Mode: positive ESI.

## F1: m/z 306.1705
strong (>30%): 201.115 [C13H15NO+•] 216.138 [C14H18NO+ (loss of C3H6O3)]
medium (5-30%): 145.089 172.076 [C11H10NO+] 173.082 186.091 [C12H12NO+] 188.107 [C12H14NO+] 202.118 264.112 293.153
-> C17H24NO4+; most likely C17H23NO4 as [M+H]+. No structure assigned. This scan alone may not settle the call. Retention time: 5.3 min.

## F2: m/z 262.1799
strong (>30%): 173.084 [C11H11NO+•] 201.115 [C13H15NO+•]
medium (5-30%): 145.088 157.086 172.076 186.090 187.097 188.108 202.120 216.138 [C14H18NO+ (loss of C2H6O)]
-> Tentative composition C16H24NO2+. Another ion of the same compound would help confirm this. Retention time: 5.6 min.

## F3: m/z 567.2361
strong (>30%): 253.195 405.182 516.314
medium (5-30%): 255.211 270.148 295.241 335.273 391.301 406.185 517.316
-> Losses from the precursor: C6H10O5 to 405.182. Retention time: 5.6 min.

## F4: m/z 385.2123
strong (>30%): 219.175 [C15H23O+] 349.193
medium (5-30%): 220.177 305.128 [C19H17N2O2+ (loss of C3H12O2)] 307.144 [C19H19N2O2+ (loss of C3H10O2)] 321.161 333.160 [C21H21N2O2+ (loss of CH8O2)] 351.170 [C21H23N2O3+ (loss of CH6O)] 367.202 [C22H27N2O3+ (loss of H2O)] 385.214 [C22H29N2O4+ precursor]
-> Tentative composition C22H29N2O4+. Retention time: 5.6 min.

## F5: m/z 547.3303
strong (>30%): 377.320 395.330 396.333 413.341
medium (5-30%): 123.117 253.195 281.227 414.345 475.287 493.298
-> C28H51O8S+; most likely C28H50O8S as [M+H]+. No structure assigned. Retention time: 5.7 min.

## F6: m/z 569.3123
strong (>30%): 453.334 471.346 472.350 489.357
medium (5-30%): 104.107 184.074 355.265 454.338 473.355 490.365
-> C28H50NaO8S+; most likely C28H50O8S as [M+Na]+. No structure assigned. Retention time: 5.7 min.

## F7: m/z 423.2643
strong (>30%): 367.202 [C22H27N2O3+ (loss of C4H8)] 423.264 [C26H35N2O3+ precursor]
medium (5-30%): 178.123 [C11H16NO+] 191.131 [C12H17NO+•] 202.121 230.118 [C14H16NO2+] 231.122 286.180 [C18H24NO2+] 368.204
weak (<5%): 150.103 [C10H14O+•]
-> Tentative composition C26H35N2O3+. Retention time: 5.9 min.

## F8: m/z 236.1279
strong (>30%): 148.075 [C9H10NO+ (loss of C4H8O2)] 162.091 [C10H12NO+ (loss of C3H6O2)] 190.086 [C11H12NO2+ (loss of C2H6O)]
medium (5-30%): 134.097 [C9H12N+] 147.065 163.094 191.090
weak (<5%): 91.055 119.073 161.081
-> Tentative composition C13H18NO3+. Retention time: 5.9 min.

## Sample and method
Source given for the study: food metagenome
Instrument: maXis
This injection: extract: ethanol-water (19:1); setting: solid material, frozen; food category: food_source_complex; material: Fish_based_zoo; method: C18 reverse phase UHPLC, ESI positive, Bruker maXis impact HD
Project: GFOP - Food - Beverage - Data set 1
Repository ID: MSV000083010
